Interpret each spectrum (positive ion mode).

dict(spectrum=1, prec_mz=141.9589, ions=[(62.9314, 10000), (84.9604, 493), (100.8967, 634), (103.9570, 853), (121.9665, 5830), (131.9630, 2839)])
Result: Likely inorganic or metal-containing ion. Confidence 0.80. Observed at 391 s.

dict(spectrum=2, prec_mz=223.0965, ions=[(83.0511, 330), (95.0846, 347), (121.0281, 809, "C7H5O2+"), (121.0661, 291), (135.0437, 1431, "C8H7O2+"), (135.0820, 580), (136.0857, 302), (139.0392, 2781, "C7H7O3+"), (152.0466, 796), (153.0544, 1647, "C8H9O3+"), (163.0750, 2318, "C10H11O2+"), (164.0753, 474), (181.0860, 10000, "C10H13O3+"), (182.0890, 1239)])
Result: Ion formula probably C12H15O4+. The call may need more than this one scan. Confidence 0.79. Observed at 310 s.
Possible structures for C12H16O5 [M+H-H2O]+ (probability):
CMPF, CCCc1oc(CCC(=O)O)c(C(=O)O)c1C: 30%
other: 70%

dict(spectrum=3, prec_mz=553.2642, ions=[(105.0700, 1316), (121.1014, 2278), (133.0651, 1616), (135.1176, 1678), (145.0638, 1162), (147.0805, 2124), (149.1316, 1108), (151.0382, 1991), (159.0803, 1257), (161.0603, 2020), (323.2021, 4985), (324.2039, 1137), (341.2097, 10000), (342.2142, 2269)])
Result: Ion formula probably C28H41O11+. This ion alone may not settle the call. Observed at 321 s.

dict(spectrum=4, prec_mz=575.2463, ions=[(363.1953, 215), (381.2033, 3706), (382.2054, 825), (399.2145, 10000, "C22H32NaO5+"), (400.2169, 3257), (575.2448, 1036, "C28H40NaO11+ (precursor)")])
Result: C28H40NaO11+; most likely C28H40O11 as [M+Na]+. No structure assigned. Confidence 0.77. Observed at 321 s.

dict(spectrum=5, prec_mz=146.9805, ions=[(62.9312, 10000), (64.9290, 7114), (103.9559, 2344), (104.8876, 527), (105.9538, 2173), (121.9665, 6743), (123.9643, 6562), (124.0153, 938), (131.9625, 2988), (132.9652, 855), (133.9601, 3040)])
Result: Likely inorganic or metal-containing ion. Confidence 0.80. Observed at 354 s.

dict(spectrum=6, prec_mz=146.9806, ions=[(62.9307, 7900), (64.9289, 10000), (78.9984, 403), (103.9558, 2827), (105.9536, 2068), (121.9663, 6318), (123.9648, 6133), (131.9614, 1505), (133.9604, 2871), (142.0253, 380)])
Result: Likely inorganic or metal-containing ion. Confidence 0.80. Observed at 385 s.

dict(spectrum=7, prec_mz=419.2277, ions=[(83.0510, 547), (101.0603, 4170, "C5H9O2+"), (102.0649, 491), (111.0447, 4797, "C6H7O2+"), (129.0551, 10000, "C6H9O3+"), (147.0649, 2358, "C6H11O4+"), (183.1014, 1560, "C10H15O3+"), (201.1115, 6455), (274.2159, 2415), (292.2262, 1824)])
Result: Tentatively (AA-BD)2 linear, O=C(O)CCCCC(=O)OCCCCOC(=O)CCCCC(=O)OCCCCO (C20H34O9, [M+H]+). Confidence 0.60. Observed at 306 s.
Possible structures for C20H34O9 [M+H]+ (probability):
(AA-BD)2 linear, O=C(O)CCCCC(=O)OCCCCOC(=O)CCCCC(=O)OCCCCO: 60%
other: 40%

dict(spectrum=8, prec_mz=311.0811, ions=[(92.0503, 2162, "C6H6N+ from *c1ccc(N)cc1"), (108.0449, 4072, "C6H6NO+"), (127.0502, 410, "C5H7N2O2+"), (141.0534, 405), (154.0614, 1072, "C6H8N3O2+ from *Nc1cc(OC)nc(OC)n1"), (155.0686, 768), (156.0115, 3811, "C6H6NO2S+ from *S(=O)(=O)c1ccc(N)cc1"), (156.0769, 10000, "C6H10N3O2+ from *Nc1cc(OC)nc(OC)n1"), (157.0798, 723), (173.0587, 858), (218.0230, 988, "C6H8N3O4S+ from *S(=O)(=O)Nc1cc(OC)nc(OC)n1"), (230.0802, 469), (245.1038, 1141, "C12H13N4O2+"), (311.0807, 1626, "C12H15N4O4S+ (precursor)")])
Result: [M+H]+ of C12H14N4O4S, probably Sulfadimethoxine, COc1cc(NS(=O)(=O)c2ccc(N)cc2)nc(OC)n1. Class: Benzene and substituted derivatives. Confidence 0.79. Observed at 262 s.
Possible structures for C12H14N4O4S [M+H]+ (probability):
Sulfadimethoxine, COc1cc(NS(=O)(=O)c2ccc(N)cc2)nc(OC)n1: 79%
sulphamoprine, COc1cc(OC)nc(NS(=O)(=O)c2ccc(N)cc2)n1: 9%
Sulfadoxine, COc1ncnc(NS(=O)(=O)c2ccc(N)cc2)c1OC: 5%
other: 7%

dict(spectrum=9, prec_mz=246.2430, ions=[(70.0666, 174), (84.9608, 225), (88.0770, 1562), (98.9745, 174), (102.0923, 541), (106.0864, 1388), (184.2069, 240, "C12H26N+"), (202.2180, 576, "C12H28NO+"), (228.2306, 1786), (229.2314, 162), (244.2085, 135), (246.2428, 10000, "C14H32NO2+ (precursor)")])
Result: Composition C14H32NO2+; not identified further. This scan alone may not settle the call. Confidence 0.98. Observed at 302 s.

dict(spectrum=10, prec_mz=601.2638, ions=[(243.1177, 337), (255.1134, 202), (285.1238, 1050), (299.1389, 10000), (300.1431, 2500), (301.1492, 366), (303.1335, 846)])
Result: Composition C33H37N4O7+; not identified further. Observed at 335 s.

dict(spectrum=11, prec_mz=512.3958, ions=[(67.0568, 276), (81.0714, 239), (102.0923, 1294, "C5H12NO+"), (123.1165, 1970, "C9H15+"), (124.1208, 366), (128.1090, 202), (255.2316, 4236), (256.2355, 710), (312.2907, 10000, "C19H38NO2+"), (313.2945, 2996), (314.2937, 329), (338.3084, 637), (429.3223, 726, "C24H45O6+"), (512.3936, 2296, "C29H54NO6+ (precursor)")])
Result: C29H54NO6+; most likely C29H53NO6 as [M+H]+. No structure assigned. Confidence 0.75. Observed at 436 s.
Possible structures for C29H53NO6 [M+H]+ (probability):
CCCCCCCCCCCCCC(=O)OCCN1C(C)(C)CC(OC(=O)CCC(=O)O)CC1(C)C (in silico): 17%
other: 83%

dict(spectrum=12, prec_mz=454.2806, ions=[(179.1315, 290), (241.0733, 316), (262.2137, 613), (277.0960, 350), (288.1961, 475, "C18H26NO2+"), (290.2121, 6338, "C18H28NO2+"), (291.2136, 1852), (292.2182, 279), (308.2236, 1289, "C18H30NO3+"), (436.2726, 1498), (437.2766, 279), (452.2663, 535), (454.2815, 10000, "C24H40NO7+ (precursor)")])
Result: C24H40NO7+; most likely C24H39NO7 as [M+H]+. No structure assigned. Confidence 0.86. Observed at 268 s.

dict(spectrum=13, prec_mz=531.2207, ions=[(199.0216, 311), (309.1820, 3245), (310.1868, 884), (355.1882, 9468, "C20H28NaO4+"), (356.1902, 2222), (357.1962, 201), (373.1982, 580), (485.2150, 1279, "C25H34NaO8+"), (486.2168, 216), (531.2201, 10000, "C26H36NaO10+ (precursor)")])
Result: C26H36NaO10+; most likely C26H36O10 as [M+Na]+. No structure assigned. Confidence 0.90. Observed at 356 s.

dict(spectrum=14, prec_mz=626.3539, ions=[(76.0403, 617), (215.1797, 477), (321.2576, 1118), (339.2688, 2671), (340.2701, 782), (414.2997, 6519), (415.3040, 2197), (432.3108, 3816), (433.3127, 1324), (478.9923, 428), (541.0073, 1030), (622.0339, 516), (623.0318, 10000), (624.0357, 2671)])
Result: Composition C32H52NO11+; not identified further. Observed at 318 s.

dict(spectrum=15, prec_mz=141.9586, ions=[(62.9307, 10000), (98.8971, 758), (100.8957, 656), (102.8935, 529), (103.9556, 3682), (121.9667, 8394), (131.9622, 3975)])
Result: Likely inorganic or metal-containing ion. Confidence 0.80. Observed at 427 s.

dict(spectrum=16, prec_mz=251.1281, ions=[(121.0272, 439), (135.0445, 2322, "C8H7O2+"), (139.0394, 3574, "C7H7O3+"), (153.0551, 4441, "C8H9O3+"), (154.0563, 729), (209.1173, 10000, "C12H17O3+"), (210.1220, 623)])
Result: C14H19O4+; most likely C14H18O4 as [M+H]+. No structure assigned. Confidence 0.79. Observed at 356 s.

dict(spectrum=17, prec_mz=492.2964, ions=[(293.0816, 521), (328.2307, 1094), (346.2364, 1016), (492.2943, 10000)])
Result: Ion formula probably C27H42NO7+. This scan alone may not settle the call. Observed at 280 s.

dict(spectrum=18, prec_mz=412.3796, ions=[(80.9492, 781), (85.0645, 464, "C5H9O+"), (102.0920, 1990, "C5H12NO+"), (123.1169, 558, "C9H15+"), (145.0143, 464), (255.2329, 9912, "C16H31O2+"), (256.2362, 2354), (272.2584, 2700, "C16H34NO2+"), (273.2578, 522), (312.2904, 10000, "C19H38NO2+"), (313.2949, 3076), (317.2057, 704), (356.3153, 493), (412.3753, 4478, "C25H50NO3+ (precursor)")])
Result: C25H50NO3+; most likely C25H49NO3 as [M+H]+. No structure assigned. Class: Fatty Acyls. Confidence 0.87. Observed at 426 s.
Possible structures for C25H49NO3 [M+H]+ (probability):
CCCCCCCCCCCCCC(=O)OCCN1C(C)(C)CC(O)CC1(C)C (in silico): 18%
other: 82%

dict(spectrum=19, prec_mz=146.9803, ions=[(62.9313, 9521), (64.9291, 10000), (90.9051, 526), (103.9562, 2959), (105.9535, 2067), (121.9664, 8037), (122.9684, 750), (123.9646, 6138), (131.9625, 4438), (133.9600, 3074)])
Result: Likely inorganic or metal-containing ion. Confidence 0.80. Observed at 416 s.

dict(spectrum=20, prec_mz=290.2693, ions=[(84.9612, 476), (88.0780, 1069), (115.9598, 377), (118.0871, 622, "C5H12NO2+"), (242.2484, 10000, "C15H32NO+"), (243.2502, 1512), (246.2220, 659), (247.2237, 377), (272.2598, 271), (274.2147, 698), (290.2693, 3135, "C16H36NO3+ (precursor)")])
Result: Ion formula probably C16H36NO3+. This ion alone may not settle the call. Confidence 0.57. Observed at 348 s.

dict(spectrum=21, prec_mz=239.0916, ions=[(91.0547, 1383, "C7H7+"), (93.0703, 913, "C7H9+"), (105.0710, 1516, "C8H9+"), (133.0653, 1237, "C9H9O+"), (147.0445, 1281, "C9H7O2+"), (147.0803, 2603, "C10H11O+"), (148.0873, 623), (161.0608, 1085, "C10H9O2+"), (165.0549, 4365, "C9H9O3+"), (175.0747, 1290), (178.0619, 1175), (179.0699, 6826, "C10H11O3+"), (193.0865, 10000, "C11H13O3+"), (194.0895, 1106)])
Result: C12H15O5+; most likely C12H14O5 as [M+H]+. No structure assigned. Confidence 0.78. Observed at 274 s.
Possible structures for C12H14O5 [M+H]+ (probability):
3-carboxy-4-methyl-5-propylene-2-furanpropanoic acid, CC=Cc1oc(CCC(=O)O)c(C(=O)O)c1C: 22%
3,4-dimethyl-5-carboxyethyl-2-furanacrylic acid, Cc1c(C=CC(=O)O)oc(CCC(=O)O)c1C: 5%
other: 73%

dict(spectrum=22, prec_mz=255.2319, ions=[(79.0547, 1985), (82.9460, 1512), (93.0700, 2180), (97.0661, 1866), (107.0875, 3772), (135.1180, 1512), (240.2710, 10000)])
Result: No confident match or formula. Observed at 407 s.

dict(spectrum=23, prec_mz=377.1966, ions=[(107.0498, 942, "C7H7O+"), (135.0809, 10000, "C9H11O+"), (136.0835, 1077), (161.0959, 271), (209.1171, 3936, "C12H17O3+ from *C(C)(C)c1ccc(OCC(O)CO)cc1"), (210.1229, 292), (319.1507, 280)])
Result: [M+H]+ of C21H28O6, probably Bisphenol A bis(2,3-dihydroxypropyl) ether, CC(C)(c1ccc(OCC(O)CO)cc1)c1ccc(OCC(O)CO)cc1. Class: Benzene and substituted derivatives. Confidence 0.85. Observed at 286 s.
Possible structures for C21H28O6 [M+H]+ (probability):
Bisphenol A bis(2,3-dihydroxypropyl) ether, CC(C)(c1ccc(OCC(O)CO)cc1)c1ccc(OCC(O)CO)cc1: 85%
other: 15%

dict(spectrum=24, prec_mz=322.2378, ions=[(122.0602, 591, "C7H8NO+"), (123.0670, 311), (136.0757, 746, "C8H10NO+"), (137.0807, 146), (150.0910, 215), (178.1229, 254, "C11H16NO+"), (179.1320, 776, "C11H17NO+•"), (192.1394, 374, "C12H18NO+"), (206.1518, 234), (262.2163, 1085), (263.2228, 202), (290.2124, 5840, "C18H28NO2+"), (291.2163, 1168), (322.2377, 10000, "C19H32NO3+ (precursor)")])
Result: [M+H]+ of C19H31NO3; a weak lead is methyl 12-(5-hydroxy-6-methyl-2-pyridinyl)dodecanoate, COC(=O)CCCCCCCCCCCc1ccc(O)c(C)n1 or something close to it. Confidence 0.50. Observed at 316 s.
Possible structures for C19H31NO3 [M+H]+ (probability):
methyl 12-(5-hydroxy-6-methyl-2-pyridinyl)dodecanoate, COC(=O)CCCCCCCCCCCc1ccc(O)c(C)n1: 27%
other: 73%

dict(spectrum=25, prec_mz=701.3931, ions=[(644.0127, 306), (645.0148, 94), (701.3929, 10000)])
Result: Composition C30H62NaO16+; not identified further. This ion alone may not settle the call. Observed at 241 s.

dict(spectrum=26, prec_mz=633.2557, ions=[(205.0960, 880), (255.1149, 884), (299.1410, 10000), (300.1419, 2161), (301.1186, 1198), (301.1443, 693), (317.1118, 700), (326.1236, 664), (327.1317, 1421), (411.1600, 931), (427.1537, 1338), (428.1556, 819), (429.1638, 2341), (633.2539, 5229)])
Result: Ion formula probably C33H37N4O9+. Observed at 345 s.

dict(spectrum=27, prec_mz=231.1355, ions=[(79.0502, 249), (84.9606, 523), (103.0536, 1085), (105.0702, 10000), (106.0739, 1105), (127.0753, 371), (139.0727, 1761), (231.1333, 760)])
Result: Tentatively 2-N-[(2-methylphenyl)methyl]-1,3,5-triazine-2,4,6-triamine, Cc1ccccc1CNc1nc(N)nc(N)n1 (C11H14N6, [M+H]+). Class: Benzene and substituted derivatives. Confidence 0.50. Observed at 205 s.
Possible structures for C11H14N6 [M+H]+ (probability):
2-N-[(2-methylphenyl)methyl]-1,3,5-triazine-2,4,6-triamine, Cc1ccccc1CNc1nc(N)nc(N)n1: 50%
2-N-[(4-methylphenyl)methyl]-1,3,5-triazine-2,4,6-triamine, Cc1ccc(CNc2nc(N)nc(N)n2)cc1: 4%
other: 46%

dict(spectrum=28, prec_mz=292.2278, ions=[(84.9616, 345), (107.0747, 1104), (120.0810, 1107, "C8H10N+"), (121.0833, 330), (163.1349, 641), (176.1473, 447), (235.1299, 378), (246.2239, 968), (247.2292, 407), (262.1814, 803, "C16H24NO2+"), (274.2173, 7373, "C18H28NO+"), (275.2179, 1115), (292.2277, 10000, "C18H30NO2+ (precursor)")])
Result: C18H30NO2+; most likely C18H29NO2 as [M+H]+. No structure assigned. This scan alone may not settle the call. Confidence 0.91. Observed at 284 s.

dict(spectrum=29, prec_mz=430.2439, ions=[(84.0830, 394), (99.0448, 596, "C5H7O2+"), (102.0906, 417), (115.0393, 1641, "C5H7O3+ from *C(=O)CCC(=O)OC"), (123.1173, 1937, "C9H15+"), (124.1210, 384), (159.0649, 3303, "C7H11O4+ from *CCOC(=O)CCC(=O)OC"), (160.0670, 359), (176.0924, 377), (216.1234, 10000, "C10H18NO4+"), (217.1267, 1392), (242.1389, 549, "C12H20NO4+"), (430.2421, 1164, "C21H36NO8+ (precursor)")])
Result: [M+H]+ of C21H35NO8, probably COC(=O)CCC(=O)OCCN1C(C)(C)CC(OC(=O)CCC(=O)OC)CC1(C)C. Class: Carboxylic acids and derivatives. Confidence 0.78. Observed at 235 s.
Possible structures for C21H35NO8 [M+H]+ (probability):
COC(=O)CCC(=O)OCCN1C(C)(C)CC(OC(=O)CCC(=O)OC)CC1(C)C: 78%
other: 22%

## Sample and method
Organism: Homo sapiens
MS platform: maXis
Preparation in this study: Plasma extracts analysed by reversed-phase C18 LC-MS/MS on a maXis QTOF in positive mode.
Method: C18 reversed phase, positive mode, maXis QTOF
Material: blood plasma
Study: ONR - Human-Plasma - QTOF
Keywords: human, plasma
Repository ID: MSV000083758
